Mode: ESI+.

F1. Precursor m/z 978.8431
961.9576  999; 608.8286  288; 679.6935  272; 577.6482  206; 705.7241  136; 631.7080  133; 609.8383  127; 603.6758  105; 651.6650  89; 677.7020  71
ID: Ion formula probably C63H112NO6+. This scan alone may not settle the call. RT 4271 s.

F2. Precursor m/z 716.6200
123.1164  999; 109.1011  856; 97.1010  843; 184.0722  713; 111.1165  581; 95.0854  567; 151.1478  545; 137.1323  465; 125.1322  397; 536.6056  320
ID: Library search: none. Formula candidates: C45H82NO5+ (score 0.29, explains 81%). Fragments with one fitting formula: 151.1478 C11H19+, 137.1323 C10H17+, 125.1322 C9H17+, 123.1164 C9H15+, 111.1165 C8H15+, 109.1011 C8H13+, 97.1010 C7H13+, 95.0854 C7H11+. RT 4281 s.

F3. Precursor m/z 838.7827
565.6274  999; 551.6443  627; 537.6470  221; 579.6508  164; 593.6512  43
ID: The ion is C52H104NO6+. This scan alone may not settle the call. RT 4283 s.

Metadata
Organism: Homo sapiens
Instrument: LTQ Orbitrap Velos
Run details: time: 48 h; method: lipidomics LC-MS/MS, HSST3 column, positive mode; material: primary lung fibroblasts; treatment: mock infection (control)
Study: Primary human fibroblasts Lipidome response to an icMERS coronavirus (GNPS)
